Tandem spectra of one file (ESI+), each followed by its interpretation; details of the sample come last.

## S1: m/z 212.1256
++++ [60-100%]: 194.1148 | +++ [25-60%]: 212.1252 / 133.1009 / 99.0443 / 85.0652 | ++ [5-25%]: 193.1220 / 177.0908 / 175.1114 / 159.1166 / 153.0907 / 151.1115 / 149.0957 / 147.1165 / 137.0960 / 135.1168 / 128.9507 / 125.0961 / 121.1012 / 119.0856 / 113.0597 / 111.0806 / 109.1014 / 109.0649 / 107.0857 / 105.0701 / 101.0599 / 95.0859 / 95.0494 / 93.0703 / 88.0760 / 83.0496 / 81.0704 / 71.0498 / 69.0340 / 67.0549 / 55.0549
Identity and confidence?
Formula candidates: C9H19NNaO3+ (score 0.11, explains 72%). Neutral losses: H2O to 194.1148. Small ions: 101.0599 C5H9O2+, 88.0760 C4H10NO+, 85.0652 C5H9O+. Observed at 2.6 min.

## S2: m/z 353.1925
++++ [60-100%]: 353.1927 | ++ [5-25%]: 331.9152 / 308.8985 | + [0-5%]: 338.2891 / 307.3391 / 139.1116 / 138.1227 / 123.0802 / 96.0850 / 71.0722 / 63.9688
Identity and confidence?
Tentative composition C17H30NaO6+. A better scan would help confirm this. Observed at 2.6 min.

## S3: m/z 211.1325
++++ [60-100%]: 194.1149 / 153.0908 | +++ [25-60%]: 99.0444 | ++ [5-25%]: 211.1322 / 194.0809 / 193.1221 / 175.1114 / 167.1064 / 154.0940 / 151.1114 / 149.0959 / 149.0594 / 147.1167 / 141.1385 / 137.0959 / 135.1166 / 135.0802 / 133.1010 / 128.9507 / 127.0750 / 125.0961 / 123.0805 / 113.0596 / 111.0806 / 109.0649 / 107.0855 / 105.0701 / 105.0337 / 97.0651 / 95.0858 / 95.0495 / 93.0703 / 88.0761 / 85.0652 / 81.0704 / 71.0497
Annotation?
C12H19O3+; most likely C12H18O3 as [M+H]+. No structure assigned. Estimated probability 0.91. Observed at 2.7 min.
Peaks: 71.0497: C4H7O+; 81.0704: C6H9+; 85.0652: C5H9O+; 93.0703: C7H9+; 95.0495: C6H7O+; 95.0858: C7H11+; 97.0651: C6H9O+; 99.0444: C5H7O2+; 105.0337: C7H5O+; 105.0701: C8H9+; 107.0855: C8H11+; 109.0649: C7H9O+; 111.0806: C7H11O+; 113.0596: C6H9O2+ (loss of C6H10O); 123.0805: C8H11O+ (loss of C4H8O2); 125.0961: C8H13O+ (loss of C4H6O2); 127.0750: C7H11O2+ (loss of C5H8O); 133.1010: C10H13+ (loss of C2H6O3); 135.0802: C9H11O+ (loss of C3H8O2); 135.1166: C10H15+ (loss of C2H4O3); 137.0959: C9H13O+ (loss of C3H6O2); 147.1167: C11H15+ (loss of CH2O2 + H2O); 149.0594: C9H9O2+ (loss of C3H10O); 149.0959: C10H13O+ (loss of C2H6O2); 151.1114: C10H15O+ (loss of C2H4O2); 153.0908: C9H13O2+ (loss of C3H6O); 167.1064: C10H15O2+ (loss of C2H4O); 175.1114: C12H15O+ (loss of 2 H2O); 193.1221: C12H17O2+ (loss of H2O); 211.1322: C12H19O3+ (precursor)

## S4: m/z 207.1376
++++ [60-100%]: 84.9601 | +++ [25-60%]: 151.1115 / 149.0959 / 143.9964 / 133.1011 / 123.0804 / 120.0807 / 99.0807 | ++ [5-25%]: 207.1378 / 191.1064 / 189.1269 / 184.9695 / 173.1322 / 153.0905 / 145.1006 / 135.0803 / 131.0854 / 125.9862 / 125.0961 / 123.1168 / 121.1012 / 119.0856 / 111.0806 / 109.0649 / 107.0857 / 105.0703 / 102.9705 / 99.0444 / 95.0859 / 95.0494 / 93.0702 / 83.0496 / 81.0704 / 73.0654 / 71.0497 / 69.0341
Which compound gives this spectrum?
Small ions: 173.1322 C13H17+, 151.1115 C10H15O+, 149.0959 C10H13O+, 135.0803 C9H11O+, 133.1011 C10H13+, 131.0854 C10H11+, 125.0961 C8H13O+, 123.1168 C9H15+, 123.0804 C8H11O+, 121.1012 C9H13+, 119.0856 C9H11+, 111.0806 C7H11O+, 109.0649 C7H9O+, 107.0857 C8H11+, 105.0703 C8H9+, 99.0807 C6H11O+, 99.0444 C5H7O2+, 95.0859 C7H11+, 95.0494 C6H7O+, 93.0702 C7H9+, 83.0496 C5H7O+, 81.0704 C6H9+. Observed at 2.7 min.

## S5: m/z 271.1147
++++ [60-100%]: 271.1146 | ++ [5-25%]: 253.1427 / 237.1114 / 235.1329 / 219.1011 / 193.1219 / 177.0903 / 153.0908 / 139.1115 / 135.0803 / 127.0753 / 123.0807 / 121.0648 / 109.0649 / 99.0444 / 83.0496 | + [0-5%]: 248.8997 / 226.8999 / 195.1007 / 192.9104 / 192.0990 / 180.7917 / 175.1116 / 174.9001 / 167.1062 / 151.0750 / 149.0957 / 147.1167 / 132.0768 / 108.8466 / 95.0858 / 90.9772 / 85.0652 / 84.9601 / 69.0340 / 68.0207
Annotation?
Ion formula C11H20NaO6+; adduct and structure open. This ion alone may not settle the call. Estimated probability 0.97. Observed at 2.6 min.
Peaks: 69.0340: C4H5O+; 83.0496: C5H7O+; 85.0652: C5H9O+; 95.0858: C7H11+; 99.0444: C5H7O2+; 109.0649: C7H9O+; 121.0648: C8H9O+; 123.0807: C8H11O+; 127.0753: C7H11O2+; 135.0803: C9H11O+; 139.1115: C9H15O+; 149.0957: C10H13O+; 151.0750: C9H11O2+; 153.0908: C9H13O2+; 167.1062: C10H15O2+; 177.0903: C11H13O2+ (loss of H7NaO4); 271.1146: C11H20NaO6+ (precursor)

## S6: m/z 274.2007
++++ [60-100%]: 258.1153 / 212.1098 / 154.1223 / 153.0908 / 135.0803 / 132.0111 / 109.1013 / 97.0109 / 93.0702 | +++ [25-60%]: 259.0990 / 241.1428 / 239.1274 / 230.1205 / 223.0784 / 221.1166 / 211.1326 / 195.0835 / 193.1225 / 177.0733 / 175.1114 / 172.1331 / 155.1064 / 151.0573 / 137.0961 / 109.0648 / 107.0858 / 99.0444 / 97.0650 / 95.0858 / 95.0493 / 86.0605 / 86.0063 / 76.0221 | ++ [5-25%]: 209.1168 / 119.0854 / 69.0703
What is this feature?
Tentative composition C14H28NO4+. This ion alone may not settle the call. Estimated probability 0.67. Observed at 2.7 min.
Peaks: 69.0703: C5H9+; 93.0702: C7H9+; 95.0493: C6H7O+; 95.0858: C7H11+; 97.0650: C6H9O+; 99.0444: C5H7O2+; 107.0858: C8H11+; 109.0648: C7H9O+; 109.1013: C8H13+; 119.0854: C9H11+; 135.0803: C9H11O+; 137.0961: C9H13O+; 154.1223: C9H16NO+; 155.1064: C9H15O2+; 172.1331: C9H18NO2+; 175.1114: C12H15O+ (loss of C2H13NO3); 193.1225: C12H17O2+ (loss of C2H11NO2); 211.1326: C12H19O3+ (loss of C2H9NO)

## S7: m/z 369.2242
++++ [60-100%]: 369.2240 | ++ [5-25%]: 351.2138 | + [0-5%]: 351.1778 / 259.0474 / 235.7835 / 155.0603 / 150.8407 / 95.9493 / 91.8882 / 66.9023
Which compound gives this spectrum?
Tentative composition C18H34NaO6+. A better scan would help confirm this. Observed at 2.6 min.

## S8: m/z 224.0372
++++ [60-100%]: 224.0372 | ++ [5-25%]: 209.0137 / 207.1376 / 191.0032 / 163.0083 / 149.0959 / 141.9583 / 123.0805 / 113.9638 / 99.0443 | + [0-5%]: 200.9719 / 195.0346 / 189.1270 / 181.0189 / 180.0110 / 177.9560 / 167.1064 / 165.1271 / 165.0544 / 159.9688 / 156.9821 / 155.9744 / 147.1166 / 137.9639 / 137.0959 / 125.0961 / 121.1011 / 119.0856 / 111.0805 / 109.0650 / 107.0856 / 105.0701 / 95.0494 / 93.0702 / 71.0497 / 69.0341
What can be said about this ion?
C10H10NO3S+; most likely C10H9NO3S as [M+H]+. No structure assigned. A better scan would help confirm this. Estimated probability 0.80. Observed at 2.7 min.
Peaks: 69.0341: C4H5O+; 71.0497: C4H7O+; 93.0702: C7H9+; 95.0494: C6H7O+; 99.0443: C5H7O2+; 105.0701: C8H9+; 109.0650: C7H9O+; 113.9638: C3NO2S+; 156.9821: C5H3NO3S+•; 163.0083: C8H5NOS+•; 165.0544: C9H9O3+ (loss of CHNS); 180.0110: C8H6NO2S+ (loss of C2H4O); 181.0189: C8H7NO2S+•; 191.0032: C9H5NO2S+•; 195.0346: C9H9NO2S+•; 209.0137: C9H7NO3S+•; 224.0372: C10H10NO3S+ (precursor)

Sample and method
Source: Homo sapiens
Acquired on: Q Exactive
Study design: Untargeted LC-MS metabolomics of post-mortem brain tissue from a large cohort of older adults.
This injection: material: brain tissue
Title: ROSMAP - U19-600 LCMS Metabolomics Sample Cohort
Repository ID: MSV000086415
